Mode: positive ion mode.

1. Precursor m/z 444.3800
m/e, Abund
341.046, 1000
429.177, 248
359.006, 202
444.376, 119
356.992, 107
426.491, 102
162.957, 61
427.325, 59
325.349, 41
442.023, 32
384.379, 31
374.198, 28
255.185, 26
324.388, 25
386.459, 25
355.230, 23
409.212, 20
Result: Likely siloxane background ion. A better scan would help confirm this. Retention 10.3 min.

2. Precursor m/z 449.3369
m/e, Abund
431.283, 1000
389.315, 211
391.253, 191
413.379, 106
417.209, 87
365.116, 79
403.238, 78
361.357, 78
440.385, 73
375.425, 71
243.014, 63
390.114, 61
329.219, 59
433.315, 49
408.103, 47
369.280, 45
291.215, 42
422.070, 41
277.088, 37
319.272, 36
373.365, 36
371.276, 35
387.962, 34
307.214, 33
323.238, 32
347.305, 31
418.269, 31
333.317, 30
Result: Tentative composition C26H45N2O4+. A better scan would help confirm this. Some main peaks are unassigned, so the spectrum may be mixed. Retention 11.3 min.

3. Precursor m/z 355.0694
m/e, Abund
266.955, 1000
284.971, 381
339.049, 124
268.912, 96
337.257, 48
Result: Likely inorganic or metal-containing ion. Retention 11.1 min.

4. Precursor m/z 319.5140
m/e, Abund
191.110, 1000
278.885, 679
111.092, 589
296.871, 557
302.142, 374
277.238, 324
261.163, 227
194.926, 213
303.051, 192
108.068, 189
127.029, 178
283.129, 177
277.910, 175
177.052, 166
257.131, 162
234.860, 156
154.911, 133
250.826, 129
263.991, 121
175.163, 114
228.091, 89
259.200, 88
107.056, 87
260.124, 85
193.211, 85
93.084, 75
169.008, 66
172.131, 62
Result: Small ions: 111.092 C6H11N2+. Retention 11.1 min.

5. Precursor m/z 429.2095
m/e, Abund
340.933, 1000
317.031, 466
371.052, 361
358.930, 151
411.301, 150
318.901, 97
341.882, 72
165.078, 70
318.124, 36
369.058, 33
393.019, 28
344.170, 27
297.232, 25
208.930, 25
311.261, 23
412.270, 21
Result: Composition C20H38NaO4S2+; not identified further. This ion alone may not settle the call. Some main peaks are unassigned, so the spectrum may be mixed. Retention 11.4 min.

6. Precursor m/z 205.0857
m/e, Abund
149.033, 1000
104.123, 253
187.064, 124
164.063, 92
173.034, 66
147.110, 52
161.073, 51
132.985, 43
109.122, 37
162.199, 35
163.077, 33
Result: Tentative composition C12H13O3+. A better scan would help confirm this. Some main peaks are unassigned, so the spectrum may be mixed. Retention 10.9 min.

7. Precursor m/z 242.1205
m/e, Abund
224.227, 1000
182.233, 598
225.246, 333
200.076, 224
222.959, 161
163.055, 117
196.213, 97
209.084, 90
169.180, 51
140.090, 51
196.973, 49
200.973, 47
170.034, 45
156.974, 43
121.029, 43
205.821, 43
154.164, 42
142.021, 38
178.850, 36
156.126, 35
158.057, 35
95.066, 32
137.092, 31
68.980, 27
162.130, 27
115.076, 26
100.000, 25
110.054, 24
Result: Tentative composition C12H20NO2S+. A better scan would help confirm this. Some main peaks are unassigned, so the spectrum may be mixed. Retention 10.4 min.

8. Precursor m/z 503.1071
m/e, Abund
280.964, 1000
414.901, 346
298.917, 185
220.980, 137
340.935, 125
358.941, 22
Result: Likely inorganic or metal-containing ion. Retention 11.1 min.

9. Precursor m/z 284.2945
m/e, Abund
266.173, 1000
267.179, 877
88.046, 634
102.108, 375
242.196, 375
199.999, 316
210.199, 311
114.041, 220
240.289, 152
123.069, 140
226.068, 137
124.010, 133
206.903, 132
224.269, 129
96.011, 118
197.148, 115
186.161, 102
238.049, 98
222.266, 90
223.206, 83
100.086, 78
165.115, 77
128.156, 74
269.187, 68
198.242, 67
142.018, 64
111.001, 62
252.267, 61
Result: Tentative composition C18H38NO+. Some main peaks are unassigned, so the spectrum may be mixed. Retention 11.3 min.

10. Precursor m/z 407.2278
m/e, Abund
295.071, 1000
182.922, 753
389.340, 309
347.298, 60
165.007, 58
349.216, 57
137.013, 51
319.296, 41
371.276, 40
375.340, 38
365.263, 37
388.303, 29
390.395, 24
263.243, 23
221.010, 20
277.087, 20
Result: Composition C20H39O4S2+; not identified further. A better scan would help confirm this. Some main peaks are unassigned, so the spectrum may be mixed. Retention 11.4 min.

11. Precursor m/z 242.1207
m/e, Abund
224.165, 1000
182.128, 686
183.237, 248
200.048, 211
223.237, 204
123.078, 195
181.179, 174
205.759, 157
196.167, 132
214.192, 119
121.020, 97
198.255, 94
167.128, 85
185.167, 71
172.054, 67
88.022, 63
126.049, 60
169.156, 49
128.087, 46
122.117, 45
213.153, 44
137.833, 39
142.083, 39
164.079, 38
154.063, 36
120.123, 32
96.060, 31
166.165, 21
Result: Tentative composition C12H20NO2S+. A better scan would help confirm this. Some main peaks are unassigned, so the spectrum may be mixed. Retention 10.8 min.

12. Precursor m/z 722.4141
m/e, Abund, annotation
722.414, 1000, C42H57N3NaO6+ precursor
532.279, 407, 
213.126, 151, C13H18NaO+
191.143, 15, 
184.074, 13, 
Result: Tentatively Antioxidant TH-1790, Cc1cc(C(C)(C)C)c(O)c(C)c1Cn1c(=O)n(Cc2c(C)cc(C(C)(C)C)c(O)c2C)c(=O)n(Cc2c(C)cc(C(C)(C)C)c(O)c2C)c1=O (C42H57N3O6, [M+Na]+). Class: Benzene and substituted derivatives. Retention 10.5 min.
Chance of each structure for C42H57N3O6 [M+Na]+: Antioxidant TH-1790, Cc1cc(C(C)(C)C)c(O)c(C)c1Cn1c(=O)n(Cc2c(C)cc(C(C)(C)C)c(O)c2C)c(=O)n(Cc2c(C)cc(C(C)(C)C)c(O)c2C)c1=O, p=0.57 | CCc1cc(Cn2c(=O)n(Cc3cc(CC)c(O)c(C(C)(C)C)c3)c(=O)n(Cc3cc(CC)c(O)c(C(C)(C)C)c3)c2=O)cc(C(C)(C)C)c1O, p=0.04 | CC(C)c1cc(Cn2c(=O)n(Cc3cc(C(C)C)c(O)c(C(C)C)c3)c(=O)n(Cc3cc(C(C)C)c(O)c(C(C)C)c3)c2=O)cc(C(C)C)c1O, p=0.04 | not listed, p=0.35

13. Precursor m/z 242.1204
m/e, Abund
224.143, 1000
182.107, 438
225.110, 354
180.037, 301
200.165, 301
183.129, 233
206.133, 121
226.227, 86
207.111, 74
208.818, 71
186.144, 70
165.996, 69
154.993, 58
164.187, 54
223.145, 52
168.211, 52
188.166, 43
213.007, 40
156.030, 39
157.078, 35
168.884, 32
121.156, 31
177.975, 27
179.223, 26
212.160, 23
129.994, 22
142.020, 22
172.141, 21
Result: Tentative composition C12H20NO2S+. A better scan would help confirm this. Some main peaks are unassigned, so the spectrum may be mixed. Retention 11.4 min.

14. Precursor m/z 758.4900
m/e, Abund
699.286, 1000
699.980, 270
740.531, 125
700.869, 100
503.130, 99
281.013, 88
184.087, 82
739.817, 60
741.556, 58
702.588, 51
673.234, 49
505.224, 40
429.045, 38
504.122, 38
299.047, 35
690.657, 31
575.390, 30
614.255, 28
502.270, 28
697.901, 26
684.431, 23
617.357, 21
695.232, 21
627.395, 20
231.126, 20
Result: Composition C38H74NNaO10P+; not identified further. A better scan would help confirm this. Some main peaks are unassigned, so the spectrum may be mixed. Retention 10.6 min.

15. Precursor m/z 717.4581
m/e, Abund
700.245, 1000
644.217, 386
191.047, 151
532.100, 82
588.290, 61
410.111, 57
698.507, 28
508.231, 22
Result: Tentative composition C42H61N4O6+. A better scan would help confirm this. Some main peaks are unassigned, so the spectrum may be mixed. Retention 10.5 min.

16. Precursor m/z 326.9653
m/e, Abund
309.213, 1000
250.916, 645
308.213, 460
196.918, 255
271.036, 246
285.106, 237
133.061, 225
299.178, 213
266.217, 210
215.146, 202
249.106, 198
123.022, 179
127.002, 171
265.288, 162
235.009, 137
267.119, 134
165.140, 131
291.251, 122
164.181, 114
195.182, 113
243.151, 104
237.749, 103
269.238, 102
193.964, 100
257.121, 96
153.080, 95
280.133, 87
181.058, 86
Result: Small ions: 127.002 C5H3O4+. Retention 11.2 min.

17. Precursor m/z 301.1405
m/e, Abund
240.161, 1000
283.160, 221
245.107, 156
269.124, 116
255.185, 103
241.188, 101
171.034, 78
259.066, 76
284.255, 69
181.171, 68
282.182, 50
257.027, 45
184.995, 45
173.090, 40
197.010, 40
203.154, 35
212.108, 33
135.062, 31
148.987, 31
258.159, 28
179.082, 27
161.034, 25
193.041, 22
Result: Composition C16H22NaO4+; not identified further. This ion alone may not settle the call. Some main peaks are unassigned, so the spectrum may be mixed. Retention 11.5 min.

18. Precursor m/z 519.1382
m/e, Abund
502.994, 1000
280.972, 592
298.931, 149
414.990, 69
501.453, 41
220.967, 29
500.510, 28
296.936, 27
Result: Likely siloxane background ion. A better scan would help confirm this. Retention 11.2 min.

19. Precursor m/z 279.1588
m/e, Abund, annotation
149.023, 1000, C8H5O3+ (loss of C8H18O)
229.923, 47, 
95.086, 29, 
109.101, 24, 
123.117, 23, 
239.923, 22, 
Result: C16H23O4+; most likely C16H22O4 as [M+H]+. No structure assigned. Retention 11.0 min.
Chance of each structure for C16H22O4 [M+H]+: Dibutyl phthalate, CCCCOC(=O)c1ccccc1C(=O)OCCCC, p=0.30 | Diisobutyl phthalate, CC(C)COC(=O)c1ccccc1C(=O)OCC(C)C, p=0.08 | MEHP, CCCCC(CC)COC(=O)c1ccccc1C(=O)O, p=0.05 | Octyl hydrogen phthalate, CCCCCCCCOC(=O)c1ccccc1C(=O)O, p=0.05 | not listed, p=0.52

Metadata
Organism or sample type: Homo sapiens
MS platform: LTQ Velos ETD
Preparation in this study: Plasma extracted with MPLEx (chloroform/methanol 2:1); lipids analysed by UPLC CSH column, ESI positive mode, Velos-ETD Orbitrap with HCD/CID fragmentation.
Sample: clinical group: undiagnosed disease network participant (proband or relative); method: LC-MS/MS lipidomics, positive mode; material: blood plasma
Title: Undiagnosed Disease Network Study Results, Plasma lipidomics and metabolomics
